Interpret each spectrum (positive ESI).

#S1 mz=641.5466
- (641.5482, 30) [precursor]
- (497.4355, 3)
- (383.3275, 15) [C22H43N2O3+]
- (366.3010, 7) [C22H40NO3+]
- (365.3156, 28) [C22H41N2O2+]
- (347.3047, 5) [C22H39N2O+]
- (337.2827, 4)
- (336.8991, 3)
- (189.1507, 3)
- (116.0707, 8) [C5H10NO2+]
- (115.0866, 100) [C5H11N2O+]
- (97.0762, 4) [C5H9N2+]
- (86.0164, 3)
Result: Likely formula C37H72N2O6 ([M+H]+, ion C37H73N2O6+). Class: Carboxylic acids and derivatives. Estimated probability 0.90. Retention 8.7 min.
Possible structures for C37H72N2O6 [M+H]+ (probability): 0.12 CC(C)CCCCCCCCCCCC(CC(=O)NC(CCCN)C(=O)O)OC(=O)CC(O)CCCCCCCCCC(C)C (in silico); 0.04 CC(C)CCCCCCCCCCCC(O)CC(=O)NC(CCCN)C(=O)OC(CCCCCCCCCC(C)C)CC(=O)O (in silico); 0.84 none of these

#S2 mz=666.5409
- (666.5389, 51) [precursor]
- (572.7543, 3)
- (426.3327, 9) [C23H44N3O4+]
- (412.3200, 3)
- (408.3205, 4)
- (390.3138, 3)
- (361.1033, 2)
- (355.2957, 5) [C20H39N2O3+]
- (294.2419, 5) [C18H32NO2+]
- (266.2476, 6) [C17H32NO+]
- (237.2214, 9) [C16H29O+]
- (234.1634, 2)
- (200.8660, 2)
- (190.1193, 3)
- (173.0915, 2)
- (172.1078, 14) [C7H14N3O2+]
- (156.0240, 2)
- (133.0969, 22) [C5H13N2O2+]
- (127.0864, 3)
- (116.0706, 39) [C5H10NO2+]
- (115.0865, 100) [C5H11N2O+]
Result: Ion formula probably C38H72N3O6+. Estimated probability 0.61. Retention 8.7 min.

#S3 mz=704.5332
- (563.5035, 8) [C36H67O4+]
- (528.4977, 22) [C32H66NO4+]
- (510.4880, 100) [C32H64NO3+]
- (492.4761, 9) [C32H62NO2+]
- (284.2951, 36) [C18H38NO+]
- (266.2838, 28) [C18H36N+]
- (254.2854, 6)
- (244.2270, 14) [C14H30NO2+]
- (216.2061, 4)
- (184.0732, 16) [C9H12O4+•]
- (164.0932, 15)
- (141.9884, 3)
- (109.1013, 8) [C8H13+]
- (97.1007, 5) [C7H13+]
- (95.0854, 11) [C7H11+]
- (81.0701, 11) [C6H9+]
Result: Tentatively Alpha-Galactouronosylceramide II, CCCCCCCCCCCCCCCC(O)C(COC1OC(C(=O)O)C(O)C(O)C1O)NC(=O)C(O)CCCCCCCCCCCC or a related isomer (C38H73NO10, [M+H]+). Class: Sphingolipids. Estimated probability 0.67. Retention 8.8 min.
Possible structures for C38H73NO10 [M+H]+ (probability): 0.67 Alpha-Galactouronosylceramide II, CCCCCCCCCCCCCCCC(O)C(COC1OC(C(=O)O)C(O)C(O)C1O)NC(=O)C(O)CCCCCCCCCCCC; 0.33 none of these

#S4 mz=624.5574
- (624.5557, 5) [precursor]
- (606.5456, 87) [C38H72NO4+]
- (588.5367, 17) [C38H70NO3+]
- (334.8739, 4)
- (290.8732, 3)
- (272.2583, 25) [C16H34NO2+]
- (254.2477, 100) [C16H32NO+]
- (246.0514, 4)
- (242.2477, 12) [C15H32NO+]
- (237.2207, 19) [C16H29O+]
- (236.2372, 60) [C16H30N+]
- (226.2536, 3)
- (224.2379, 13) [C15H30N+]
- (202.0368, 4)
- (168.9724, 3)
- (161.1315, 3)
- (135.1169, 5) [C10H15+]
- (123.1168, 3)
- (121.1011, 8) [C9H13+]
- (109.1013, 9) [C8H13+]
- (107.0855, 4) [C8H11+]
- (97.1015, 5) [C7H13+]
- (95.9234, 4)
- (95.0855, 16) [C7H11+]
- (93.0699, 7) [C7H9+]
- (90.0551, 4) [C3H8NO2+]
- (86.0602, 9) [C4H8NO+]
- (83.0853, 5) [C6H11+]
- (82.0648, 4) [C5H8N+]
- (81.0700, 13) [C6H9+]
- (79.0544, 5) [C6H7+]
Result: Probably Cer 38:2;O4, C38H73NO5, as [M+H]+. Estimated probability 0.84. Retention 8.8 min.

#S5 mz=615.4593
- (615.4600, 100) [precursor]
- (586.8631, 5)
- (454.8288, 5)
- (334.9893, 4)
- (333.2051, 4) [C20H29O4+]
- (323.0032, 4)
- (321.2399, 36) [C18H34NaO3+]
- (317.2080, 45) [C18H30NaO3+]
- (187.0580, 5) [C6H12NaO5+]
- (90.0908, 3)
- (89.0802, 3)
- (86.0389, 5)
Result: Ion formula probably C36H64NaO6+. Estimated probability 0.84. Retention 8.8 min.

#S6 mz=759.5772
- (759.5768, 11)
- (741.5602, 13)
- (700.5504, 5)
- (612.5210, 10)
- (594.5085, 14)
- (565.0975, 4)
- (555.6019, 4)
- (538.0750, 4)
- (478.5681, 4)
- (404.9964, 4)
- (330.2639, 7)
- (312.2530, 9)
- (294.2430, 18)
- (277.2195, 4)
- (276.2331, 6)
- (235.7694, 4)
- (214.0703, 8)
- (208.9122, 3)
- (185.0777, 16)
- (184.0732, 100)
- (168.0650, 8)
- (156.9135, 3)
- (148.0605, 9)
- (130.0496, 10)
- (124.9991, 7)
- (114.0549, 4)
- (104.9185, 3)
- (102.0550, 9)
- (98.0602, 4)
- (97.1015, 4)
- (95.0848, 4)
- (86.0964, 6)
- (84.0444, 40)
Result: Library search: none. Formula: undetermined. By mass alone: 148.0605 C5H10NO4+, 130.0496 C5H8NO3+, 102.0550 C4H8NO2+, 86.0964 C5H12N+, 84.0444 C4H6NO+. Retention 8.9 min.

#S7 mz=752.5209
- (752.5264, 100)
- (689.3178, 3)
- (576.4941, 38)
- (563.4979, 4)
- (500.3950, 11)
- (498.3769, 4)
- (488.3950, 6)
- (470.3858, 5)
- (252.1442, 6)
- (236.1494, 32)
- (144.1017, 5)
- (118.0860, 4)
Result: Ion formula probably C42H75NO8P+. This scan alone may not settle the call. Retention 8.9 min.

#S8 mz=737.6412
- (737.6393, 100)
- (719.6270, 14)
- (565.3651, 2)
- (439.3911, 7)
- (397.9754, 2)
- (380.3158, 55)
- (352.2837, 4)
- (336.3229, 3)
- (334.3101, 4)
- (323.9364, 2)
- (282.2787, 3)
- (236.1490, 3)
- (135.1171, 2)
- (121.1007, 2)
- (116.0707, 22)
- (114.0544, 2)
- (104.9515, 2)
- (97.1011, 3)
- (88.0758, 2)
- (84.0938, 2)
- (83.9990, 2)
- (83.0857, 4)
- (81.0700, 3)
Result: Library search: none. Formula candidates: C44H85N2O6+ (84% of fragment height). The first would be C44H84N2O6 as [M+H]+. If C44H85N2O6+: peaks explained: 719.6270 C44H83N2O5+, 439.3911 C26H51N2O3+, 380.3158 C23H42NO3+, 352.2837 C21H38NO3+, 334.3101 C22H40NO+, 282.2787 C18H36NO+, 236.1490 C10H22NO5+, 135.1171 C10H15+, 121.1007 C9H13+, 116.0707 C5H10NO2+, 97.1011 C7H13+, 88.0758 C4H10NO+, 83.0857 C6H11+, 81.0700 C6H9+. Retention 8.9 min.

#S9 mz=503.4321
- (392.1067, 3)
- (267.9011, 3)
- (178.8405, 3)
- (172.0328, 3)
- (153.1637, 4) [C11H21+]
- (139.1479, 7) [C10H19+]
- (125.1327, 22) [C9H17+]
- (120.8550, 3)
- (111.1168, 58) [C8H15+]
- (99.1167, 5) [C7H15+]
- (97.1012, 100) [C7H13+]
- (97.0285, 28) [C5H5O2+]
- (95.0857, 5) [C7H11+]
- (85.1013, 29) [C6H13+]
- (83.0856, 63) [C6H11+]
- (81.0699, 7) [C6H9+]
Result: Ion formula probably C29H59O6+. Another ion of the same compound would help confirm this. Estimated probability 0.67. Retention 8.9 min.

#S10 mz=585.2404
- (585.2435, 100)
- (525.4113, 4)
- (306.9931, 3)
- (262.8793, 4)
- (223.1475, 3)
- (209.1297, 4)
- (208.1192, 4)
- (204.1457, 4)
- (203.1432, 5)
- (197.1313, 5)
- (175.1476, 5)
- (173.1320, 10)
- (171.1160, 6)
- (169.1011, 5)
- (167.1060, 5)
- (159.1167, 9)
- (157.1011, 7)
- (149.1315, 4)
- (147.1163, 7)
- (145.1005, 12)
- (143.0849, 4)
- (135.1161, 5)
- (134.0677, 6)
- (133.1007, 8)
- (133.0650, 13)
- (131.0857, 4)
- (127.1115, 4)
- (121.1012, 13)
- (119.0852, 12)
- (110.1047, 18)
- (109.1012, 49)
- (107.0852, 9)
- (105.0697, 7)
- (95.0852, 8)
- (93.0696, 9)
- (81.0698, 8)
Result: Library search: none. Formula: undetermined. By mass alone: 173.1320 C13H17+, 169.1011 C13H13+, 159.1167 C12H15+, 157.1011 C12H13+, 147.1163 C11H15+, 145.1005 C11H13+, 143.0849 C11H11+, 135.1161 C10H15+, 133.1007 C10H13+, 131.0857 C10H11+, 127.1115 C8H15O+, 121.1012 C9H13+, 119.0852 C9H11+, 109.1012 C8H13+, 107.0852 C8H11+, 105.0697 C8H9+, 95.0852 C7H11+, 93.0696 C7H9+, 81.0698 C6H9+. Retention 9.0 min.

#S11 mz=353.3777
- (312.3275, 12)
- (301.9159, 5)
- (125.1324, 14) [C9H17+]
- (111.1169, 52) [C8H15+]
- (99.1172, 6) [C7H15+]
- (97.1012, 100) [C7H13+]
- (95.0857, 4) [C7H11+]
- (88.0700, 5)
- (87.9678, 5)
- (85.1013, 28) [C6H13+]
- (83.0856, 79) [C6H11+]
- (81.0698, 8) [C6H9+]
- (80.9479, 5)
Result: Likely formula C24H48O ([M+H]+, ion C24H49O+). Class: Fatty Acyls. Estimated probability 0.84. Retention 9.0 min.

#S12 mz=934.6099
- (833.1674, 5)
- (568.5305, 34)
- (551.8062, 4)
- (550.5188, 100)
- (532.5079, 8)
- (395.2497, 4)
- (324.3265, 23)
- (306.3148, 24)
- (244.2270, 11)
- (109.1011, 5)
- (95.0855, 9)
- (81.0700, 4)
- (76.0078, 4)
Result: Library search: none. Formula: undetermined. By mass alone: 109.1011 C8H13+, 95.0855 C7H11+. Retention 9.0 min.

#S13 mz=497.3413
- (221.1314, 5) [C17H17+]
- (215.1431, 7) [C15H19O+]
- (209.1327, 11) [C16H17+]
- (203.1427, 37) [C14H19O+]
- (199.1480, 8) [C15H19+]
- (197.1326, 9) [C15H17+]
- (195.1168, 8) [C15H15+]
- (187.1483, 5) [C14H19+]
- (185.1328, 13) [C14H17+]
- (183.1171, 12) [C14H15+]
- (173.1326, 6) [C13H17+]
- (171.1166, 12) [C13H15+]
- (169.1011, 10) [C13H13+]
- (161.0960, 9) [C11H13O+]
- (159.1169, 12) [C12H15+]
- (157.1006, 20) [C12H13+]
- (147.1172, 10) [C11H15+]
- (147.0801, 8) [C10H11O+]
- (145.1012, 16) [C11H13+]
- (143.0856, 11) [C11H11+]
- (139.1118, 8) [C9H15O+]
- (137.0961, 9) [C9H13O+]
- (133.1010, 11) [C10H13+]
- (133.0648, 100) [C9H9O+]
- (131.0854, 17) [C10H11+]
- (123.0804, 8) [C8H11O+]
- (121.1012, 10) [C9H13+]
- (119.0855, 24) [C9H11+]
- (109.1011, 8) [C8H13+]
- (107.0855, 10) [C8H11+]
- (105.0700, 20) [C8H9+]
- (95.0851, 14) [C7H11+]
- (95.0492, 6) [C6H7O+]
- (93.0698, 11) [C7H9+]
- (91.0542, 10) [C7H7+]
- (81.0700, 11) [C6H9+]
Result: Tentatively CC(C=O)=CC=CC(C)=CC=CC(C)=CC=CC=C(C)C=CC=C(C)C=CC1=C(C)C(=O)CCC1(C)C or a related isomer (C35H44O2, [M+H]+). Class: Prenol lipids. Estimated probability 0.52. Retention 9.1 min.
Possible structures (probability): 0.26 CC(C=O)=CC=CC(C)=CC=CC(C)=CC=CC=C(C)C=CC=C(C)C=CC1=C(C)C(=O)CCC1(C)C as [M+H]+; 0.05 CC(C=CC=C(C)C=CC(=O)C(C)(C)O)=CC=CC=C(C)C=CC=C(C)C=CC1=C(C)C(=O)CCC1(C)C as [M+H-H2O]+; 0.05 CC(=O)C=CC=CC(C)=CC=CC(C)=CC=CC=C(C)C=CC=C(C)C=CC1=C(C)C(=O)CCC1(C)C as [M+H]+ (in silico); 0.64 none of these

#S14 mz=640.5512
- (640.5486, 6) [precursor]
- (622.5406, 100) [C38H72NO5+]
- (604.5298, 55) [C38H70NO4+]
- (586.5176, 6) [C38H68NO3+]
- (568.5092, 4) [C38H66NO2+]
- (392.3158, 7)
- (368.3152, 9) [C22H42NO3+]
- (333.2805, 2)
- (323.2942, 35) [C21H39O2+]
- (305.2836, 6) [C21H37O+]
- (272.2583, 24) [C16H34NO2+]
- (254.2481, 57) [C16H32NO+]
- (242.2474, 7) [C15H32NO+]
- (237.2215, 25) [C16H29O+]
- (236.2370, 41) [C16H30N+]
- (224.2368, 15) [C15H30N+]
- (189.1627, 3)
- (147.1166, 4)
- (141.1273, 8) [C9H17O+]
- (135.1167, 8) [C10H15+]
- (133.1012, 2)
- (125.0960, 2)
- (123.1168, 8) [C9H15+]
- (121.1011, 11) [C9H13+]
- (119.0858, 3)
- (113.0960, 17) [C7H13O+]
- (109.1011, 13) [C8H13+]
- (107.0856, 5) [C8H11+]
- (97.1013, 9) [C7H13+]
- (95.0856, 28) [C7H11+]
- (93.0698, 10) [C7H9+]
- (86.0602, 6) [C4H8NO+]
- (85.1012, 14) [C6H13+]
- (83.0857, 9) [C6H11+]
- (81.0701, 16) [C6H9+]
- (79.0544, 3)
Result: Tentatively the lipid Cer 38:2;O5 (C38H73NO6, [M+H]+). Estimated probability 0.58. Retention 9.1 min.

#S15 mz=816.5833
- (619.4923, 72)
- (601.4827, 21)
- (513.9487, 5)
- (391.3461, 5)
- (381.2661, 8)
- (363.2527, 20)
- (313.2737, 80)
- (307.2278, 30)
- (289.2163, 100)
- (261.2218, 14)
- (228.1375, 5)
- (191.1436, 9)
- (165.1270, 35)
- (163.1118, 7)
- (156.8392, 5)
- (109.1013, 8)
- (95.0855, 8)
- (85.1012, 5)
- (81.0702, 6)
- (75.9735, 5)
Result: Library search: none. Formula: undetermined. By mass alone: 163.1118 C11H15O+, 109.1013 C8H13+, 95.0855 C7H11+, 81.0702 C6H9+. Retention 9.1 min.

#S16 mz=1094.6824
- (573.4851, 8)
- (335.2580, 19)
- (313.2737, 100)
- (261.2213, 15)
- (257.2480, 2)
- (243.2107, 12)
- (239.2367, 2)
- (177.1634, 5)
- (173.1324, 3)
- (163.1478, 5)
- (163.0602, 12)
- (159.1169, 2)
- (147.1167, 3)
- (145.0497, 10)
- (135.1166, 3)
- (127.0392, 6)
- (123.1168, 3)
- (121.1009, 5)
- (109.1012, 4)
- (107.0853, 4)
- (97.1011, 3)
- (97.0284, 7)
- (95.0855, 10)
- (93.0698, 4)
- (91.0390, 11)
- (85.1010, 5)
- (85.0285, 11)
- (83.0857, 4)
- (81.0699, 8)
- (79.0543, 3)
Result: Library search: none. Formula: undetermined. By mass alone: 163.1478 C12H19+, 163.0602 C6H11O5+, 145.0497 C6H9O4+, 127.0392 C6H7O3+, 121.1009 C9H13+, 97.0284 C5H5O2+, 95.0855 C7H11+, 91.0390 C3H7O3+, 85.0285 C4H5O2+, 81.0699 C6H9+. Retention 9.1 min.

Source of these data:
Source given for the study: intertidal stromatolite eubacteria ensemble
MS platform: Q Exactive
Preparation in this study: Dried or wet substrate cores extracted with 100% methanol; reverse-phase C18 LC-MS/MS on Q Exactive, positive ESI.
This injection: method: C18 reverse phase, positive ESI, Q Exactive; material: stromatolite substrate core; core depth: top; setting: Middle of pool; extract: methanol (100%); time: day 2
Study: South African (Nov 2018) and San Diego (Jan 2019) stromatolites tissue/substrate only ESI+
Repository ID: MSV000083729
